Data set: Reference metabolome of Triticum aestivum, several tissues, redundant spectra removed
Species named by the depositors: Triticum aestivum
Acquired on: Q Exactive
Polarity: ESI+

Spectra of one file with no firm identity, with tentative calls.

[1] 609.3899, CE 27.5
Very strong: 273.111 [C16H17O4+]. Medium: 241.085 [C15H13O3+], 259.096 [C15H15O4+], 271.096 [C16H15O4+], 198.067 [C13H10O2+•]. Weak: 213.090 [C14H13O2+], 226.063, 211.075 [C14H11O2+], 181.064 [C13H9O+], 133.101 [C10H13+], 227.069 [C14H11O3+], 183.080 [C13H11O+], 213.055 [C13H9O3+], 185.096 [C13H13O+], 423.215 [C26H31O5+ (loss of C10H22N2O)], 199.075 [C13H11O2+], 228.078, 168.057, 105.070, 243.064, 91.054, 182.073, 107.085, 153.070, 180.138, 197.059, 170.073, 274.114.
-> Likely formula C36H52N2O6 ([M+H]+, ion C36H53N2O6+). Likely class: Benzene and substituted derivatives.
Candidates for C36H52N2O6 [M+H]+, with the chance of each: 30% COc1cc(CNC(=O)CCCCC=CC(C)C)cc(-c2cc(CNC(=O)CCCCC=CC(C)C)cc(OC)c2O)c1O | 6% COc1c(O)ccc(CNC(=O)CCCCC=CC(C)C)c1-c1c(CNC(=O)CCCCC=CC(C)C)ccc(O)c1OC | 4% COc1cc(CNC(=O)CCCCC=CC(C)C)cc(-c2c(CNC(=O)CCCCC=CC(C)C)ccc(O)c2OC)c1O | 60% something else

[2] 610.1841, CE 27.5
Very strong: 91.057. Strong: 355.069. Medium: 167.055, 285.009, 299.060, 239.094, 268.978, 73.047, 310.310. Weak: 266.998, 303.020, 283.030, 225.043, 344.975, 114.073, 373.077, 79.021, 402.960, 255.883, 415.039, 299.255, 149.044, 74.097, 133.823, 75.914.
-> Reads as siloxane background ion.

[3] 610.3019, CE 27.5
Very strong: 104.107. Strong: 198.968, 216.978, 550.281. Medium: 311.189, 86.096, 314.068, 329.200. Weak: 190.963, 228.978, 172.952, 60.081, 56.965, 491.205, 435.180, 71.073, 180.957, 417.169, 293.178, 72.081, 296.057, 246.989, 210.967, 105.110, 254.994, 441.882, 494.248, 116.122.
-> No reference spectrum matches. No formula scored well. Mass differences fit C2H4O2 to 550.281. Small ions: 104.107 C5H14NO+, 86.096 C5H12N+, 60.081 C3H10N+.

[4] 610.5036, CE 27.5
Very strong: 81.070 [C6H9+], 95.085 [C7H11+], 67.054 [C5H7+]. Strong: 279.232 [C18H31O2+], 93.070 [C7H9+], 79.054 [C6H7+], 107.085 [C8H11+], 91.054 [C7H7+], 69.070 [C5H9+], 109.101 [C8H13+], 55.054 [C4H7+]. Medium: 121.101 [C9H13+], 557.452, 119.085 [C9H11+], 135.117 [C10H15+], 105.070 [C8H9+], 83.085 [C6H11+], 261.220 [C18H29O+]. Weak: 131.085 [C10H11+], 97.101 [C7H13+], 123.116 [C9H15+], 259.206 [C18H27O+], 149.133 [C11H17+], 95.049 [C6H7O+], 145.101 [C11H13+], 135.080 [C9H11O+], 97.065 [C6H9O+], 243.210 [C18H27+].
-> Likely formula C36H64O6 ([M+NH4]+, ion C36H68NO6+).

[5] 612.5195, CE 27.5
Very strong: 81.070 [C6H9+], 67.054 [C5H7+], 95.085 [C7H11+]. Strong: 93.070 [C7H9+], 55.055 [C4H7+], 69.070 [C5H9+], 79.054 [C6H7+], 109.101 [C8H13+]. Medium: 279.231 [C18H31O2+], 121.101 [C9H13+], 107.085 [C8H11+], 83.085 [C6H11+], 119.085 [C9H11+], 577.485, 135.117 [C10H15+], 91.054 [C7H7+], 105.070 [C8H9+], 97.101 [C7H13+], 133.101 [C10H13+], 541.459, 123.117 [C9H15+], 147.117 [C11H15+], 131.085 [C10H11+], 161.132 [C12H17+]. Weak: 57.070 [C4H9+], 261.220, 149.132 [C11H17+], 297.242 [C18H33O3+].
-> Best ion formula, uncertain: C36H70NO6+.

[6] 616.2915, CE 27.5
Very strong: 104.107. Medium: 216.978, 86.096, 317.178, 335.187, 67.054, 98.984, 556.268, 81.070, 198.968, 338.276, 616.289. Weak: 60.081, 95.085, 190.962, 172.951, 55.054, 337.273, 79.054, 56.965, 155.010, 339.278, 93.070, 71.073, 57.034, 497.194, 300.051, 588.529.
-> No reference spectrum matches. No formula scored well. Small ions: 104.107 C5H14NO+, 95.085 C7H11+, 86.096 C5H12N+, 81.070 C6H9+, 67.054 C5H7+, 60.081 C3H10N+.

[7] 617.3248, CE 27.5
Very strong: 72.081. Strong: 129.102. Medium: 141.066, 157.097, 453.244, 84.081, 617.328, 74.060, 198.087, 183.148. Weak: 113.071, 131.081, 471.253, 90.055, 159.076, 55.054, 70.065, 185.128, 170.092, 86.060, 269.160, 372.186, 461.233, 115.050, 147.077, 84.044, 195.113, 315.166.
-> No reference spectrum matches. Tentative formulas, best first: C25H45N8O10+ 0.18. Small ions: 170.092 C7H12N3O2+, 159.076 C6H11N2O3+, 157.097 C7H13N2O2+, 141.066 C6H9N2O2+, 131.081 C5H11N2O2+, 129.102 C6H13N2O+, 113.071 C5H9N2O+, 90.055 C3H8NO2+, 86.060 C4H8NO+, 84.081 C5H10N+, 74.060 C3H8NO+, 72.081 C4H10N+, 70.065 C4H8N+, 55.054 C4H7+.

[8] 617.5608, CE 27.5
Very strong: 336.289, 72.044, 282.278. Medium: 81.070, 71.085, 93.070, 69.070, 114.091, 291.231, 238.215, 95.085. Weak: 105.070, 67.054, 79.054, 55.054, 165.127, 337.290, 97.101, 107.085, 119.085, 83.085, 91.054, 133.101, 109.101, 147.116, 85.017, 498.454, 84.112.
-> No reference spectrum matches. Tentative formulas, best first: C39H73N2O3+ 0.65. Under C39H73N2O3+: peaks explained: 336.289 C21H38NO2+, 291.231 C19H31O2+, 282.278 C18H36NO+, 165.127 C11H17O+, 133.101 C10H13+, 119.085 C9H11+, 114.091 C6H12NO+, 109.101 C8H13+, 107.085 C8H11+, 105.070 C8H9+, 97.101 C7H13+, 95.085 C7H11+, 93.070 C7H9+, 91.054 C7H7+, 83.085 C6H11+, 81.070 C6H9+, 79.054 C6H7+, 72.044 C3H6NO+, 71.085 C5H11+, 69.070 C5H9+, 67.054 C5H7+, 55.054 C4H7+.

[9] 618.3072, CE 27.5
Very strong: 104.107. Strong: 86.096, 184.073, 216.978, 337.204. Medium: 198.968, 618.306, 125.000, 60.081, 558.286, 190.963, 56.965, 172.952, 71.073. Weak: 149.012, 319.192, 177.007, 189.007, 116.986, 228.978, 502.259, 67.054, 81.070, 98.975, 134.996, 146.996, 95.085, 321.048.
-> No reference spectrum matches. No formula scored well. Mass differences fit C2H4O2 to 558.286. Small ions: 104.107 C5H14NO+, 86.096 C5H12N+, 60.081 C3H10N+.

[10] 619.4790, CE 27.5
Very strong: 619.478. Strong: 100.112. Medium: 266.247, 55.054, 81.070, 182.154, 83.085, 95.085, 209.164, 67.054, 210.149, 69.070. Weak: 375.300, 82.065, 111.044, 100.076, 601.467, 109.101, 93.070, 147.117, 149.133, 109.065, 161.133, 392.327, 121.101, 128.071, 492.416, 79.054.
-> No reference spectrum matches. Tentative formulas, best first: C35H63N4O5+ 0.64. The first would be C35H62N4O5 as [M+H]+. Under C35H63N4O5+: assigned ions: 601.467 C35H61N4O4+, 492.416 C29H54N3O3+, 392.327 C23H42N3O2+, 375.300 C23H39N2O2+, 266.247 C17H32NO+, 210.149 C12H20NO2+, 209.164 C12H21N2O+, 182.154 C11H20NO+, 161.133 C12H17+, 149.133 C11H17+, 147.117 C11H15+, 128.071 C6H10NO2+, 121.101 C9H13+, 111.044 C6H7O2+, 109.101 C8H13+, 109.065 C7H9O+, 100.112 C6H14N+, 100.076 C5H10NO+, 95.085 C7H11+, 93.070 C7H9+, 83.085 C6H11+, 82.065 C5H8N+, 81.070 C6H9+, 79.054 C6H7+, 69.070 C5H9+, 67.054 C5H7+, 55.054 C4H7+. Mass differences fit H2O to 601.467.

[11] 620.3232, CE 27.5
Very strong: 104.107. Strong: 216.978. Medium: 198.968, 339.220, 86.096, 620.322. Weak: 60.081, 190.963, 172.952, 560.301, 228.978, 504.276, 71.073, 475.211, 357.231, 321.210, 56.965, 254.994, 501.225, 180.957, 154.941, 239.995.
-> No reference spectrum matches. No formula scored well. Small ions: 104.107 C5H14NO+, 86.096 C5H12N+, 60.081 C3H10N+.

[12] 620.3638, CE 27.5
Very strong: 97.028 [C5H5O2+]. Strong: 93.070 [C7H9+], 81.070 [C6H9+], 95.085 [C7H11+], 79.054 [C6H7+], 67.054 [C5H7+], 99.044 [C5H7O2+], 423.273 [C24H39O6+ (loss of C6H15NO6)], 91.054 [C7H7+]. Medium: 121.101 [C9H13+], 127.039 [C6H7O3+], 261.221 [C18H29O+], 107.085 [C8H11+], 55.055 [C4H7+], 105.070 [C8H9+], 119.086 [C9H11+], 109.101 [C8H13+], 135.116 [C10H15+], 69.070 [C5H9+], 145.050 [C6H9O4+], 69.033 [C4H5O+], 131.085 [C10H11+], 81.033 [C5H5O+], 85.028 [C4H5O2+], 133.101 [C10H13+], 109.028 [C6H5O2+], 149.023 [C8H5O3+], 53.039 [C4H5+].
-> [M+NH4]+ of C30H50O12; a weak lead is CCC=CCC=CCC=CCCCCCCCC(=O)OCC1OC(CO)(OC2OC(CO)C(O)C(O)C2O)C(O)C1O or something close to it.
Candidates for C30H50O12 [M+NH4]+, with the chance of each: 7% CCC=CCC=CCC=CCCCCCCCC(=O)OCC1OC(CO)(OC2OC(CO)C(O)C(O)C2O)C(O)C1O | 7% CCC=CCC=CCC=CCCCCCCCC(=O)OCC1OC(OC2(CO)OC(CO)C(O)C2O)C(O)C(O)C1O | 7% CCC=CCC=CCC=CCCCCCCCC(=O)OCC1(OC2OC(CO)C(O)C(O)C2O)OC(CO)C(O)C1O | 79% something else

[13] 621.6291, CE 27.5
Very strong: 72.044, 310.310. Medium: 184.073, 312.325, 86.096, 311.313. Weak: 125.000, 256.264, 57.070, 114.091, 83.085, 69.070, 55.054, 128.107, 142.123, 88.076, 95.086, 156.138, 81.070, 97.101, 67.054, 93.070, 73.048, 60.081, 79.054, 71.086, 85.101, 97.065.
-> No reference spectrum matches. Tentative formulas, best first: C40H81N2O2+ 0.44. Small ions: 142.123 C8H16NO+, 128.107 C7H14NO+, 114.091 C6H12NO+, 86.096 C5H12N+, 83.085 C6H11+, 72.044 C3H6NO+, 69.070 C5H9+, 57.070 C4H9+, 55.054 C4H7+.

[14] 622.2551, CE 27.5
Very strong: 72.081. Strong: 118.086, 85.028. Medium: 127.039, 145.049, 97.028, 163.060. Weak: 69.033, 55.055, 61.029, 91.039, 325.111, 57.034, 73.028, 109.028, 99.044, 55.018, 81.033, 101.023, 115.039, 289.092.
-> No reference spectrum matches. Tentative formulas, best first: C23H44NO18+ 0.71. Under C23H44NO18+: peaks explained: 163.060 C6H11O5+, 145.049 C6H9O4+, 127.039 C6H7O3+, 118.086 C5H12NO2+, 97.028 C5H5O2+, 91.039 C3H7O3+, 85.028 C4H5O2+, 72.081 C4H10N+, 69.033 C4H5O+, 61.029 C2H5O2+, 55.055 C4H7+.

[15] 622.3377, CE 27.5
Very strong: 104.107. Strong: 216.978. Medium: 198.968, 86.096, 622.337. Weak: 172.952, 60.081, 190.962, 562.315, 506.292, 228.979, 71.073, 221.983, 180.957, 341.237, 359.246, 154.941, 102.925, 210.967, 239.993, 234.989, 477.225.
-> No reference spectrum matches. No formula scored well. Small ions: 104.107 C5H14NO+, 86.096 C5H12N+, 60.081 C3H10N+.

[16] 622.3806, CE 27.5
Very strong: 97.028 [C5H5O2+], 67.054 [C5H7+], 81.070 [C6H9+]. Strong: 95.085 [C7H11+], 425.289 [C24H41O6+ (loss of C6H15NO6)], 99.044 [C5H7O2+], 263.237 [C18H31O+]. Medium: 93.070 [C7H9+], 79.054 [C6H7+], 127.039 [C6H7O3+], 69.070 [C5H9+], 55.054 [C4H7+], 109.101 [C8H13+], 145.050 [C6H9O4+], 69.034 [C4H5O+], 85.028 [C4H5O2+], 83.085 [C6H11+], 107.085 [C8H11+], 109.028 [C6H5O2+], 119.085 [C9H11+], 121.101 [C9H13+], 133.101 [C10H13+], 55.018 [C3H3O+], 81.033 [C5H5O+], 123.117 [C9H15+]. Weak: 135.116 [C10H15+], 105.070 [C8H9+], 91.054 [C7H7+].
-> [M+NH4]+ of C30H52O12; a weak lead is CCCCCC=CCC=CCCCCCCCC(=O)OCC1OC(OC2OC(CO)C(O)C(O)C2O)C(O)C(O)C1O or something close to it.
Candidates for C30H52O12 [M+NH4]+, with the chance of each: 6% CCCCCC=CCC=CCCCCCCCC(=O)OCC1(OC2OC(CO)C(O)C(O)C2O)OC(CO)C(O)C1O | 6% CCCCCC=CCC=CCCCCCCCC(=O)OCC1OC(OC2(CO)OC(CO)C(O)C2O)C(O)C(O)C1O | 3% CCCCCC=CCC=CCCCCCCCC(=O)OCC1OC(CO)(OC2OC(CO)C(O)C(O)C2O)C(O)C1O | 3% CCCCCC=CCC=CCCCCCCCC(=O)OCC1OC(OC2OC(CO)C(O)C(O)C2O)C(O)C(O)C1O | 82% something else

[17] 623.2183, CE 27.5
Very strong: 177.054 [C10H9O3+], 145.028 [C9H5O2+]. Medium: 117.033 [C8H5O+], 149.060 [C9H9O2+]. Weak: 89.038 [C7H5+], 70.065, 85.028 [C4H5O2+], 110.071, 81.033, 135.044, 339.105, 84.081, 321.096, 69.034, 84.044, 178.058, 136.076, 97.028, 119.049.
-> Best ion formula, uncertain: C26H39O17+.

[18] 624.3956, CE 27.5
Very strong: 97.028 [C5H5O2+]. Strong: 427.304 [C24H43O6+ (loss of C6H15NO6)], 69.070 [C5H9+], 95.085 [C7H11+], 81.070 [C6H9+], 99.044 [C5H7O2+]. Medium: 67.054 [C5H7+], 265.252 [C18H33O+], 83.085 [C6H11+], 127.039 [C6H7O3+], 55.055 [C4H7+], 93.070 [C7H9+], 69.033 [C4H5O+], 85.028 [C4H5O2+], 97.101 [C7H13+], 121.101 [C9H13+], 145.050 [C6H9O4+], 109.101 [C8H13+], 109.029 [C6H5O2+], 135.116 [C10H15+], 81.033 [C5H5O+], 107.085 [C8H11+]. Weak: 57.070 [C4H9+], 79.054 [C6H7+], 71.049 [C4H7O+], 57.034 [C3H5O+], 104.107, 149.133 [C11H17+].
-> [M+NH4]+ of C30H54O12; a weak lead is CCCCCCCCC=CCCCCCCCC(=O)OCC1OC(OC2OC(CO)C(O)C(O)C2O)C(O)C(O)C1O or something close to it.

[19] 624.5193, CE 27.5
Very strong: 81.070 [C6H9+], 67.054 [C5H7+]. Strong: 335.257 [C21H35O3+], 93.070 [C7H9+], 95.085 [C7H11+], 79.054 [C6H7+], 69.070 [C5H9+], 109.101 [C8H13+], 311.257 [C19H35O3+], 55.054 [C4H7+], 121.101 [C9H13+], 107.085 [C8H11+], 571.469. Medium: 60.056, 59.060, 105.070 [C8H9+], 135.117 [C10H15+], 57.034 [C3H5O+], 83.085 [C6H11+], 337.271, 57.070 [C4H9+], 149.133 [C11H17+], 91.054 [C7H7+], 123.117 [C9H15+]. Weak: 133.100 [C10H13+], 71.085 [C5H11+], 261.223, 593.701.
-> Likely formula C37H66O6 ([M+NH4]+, ion C37H70NO6+).
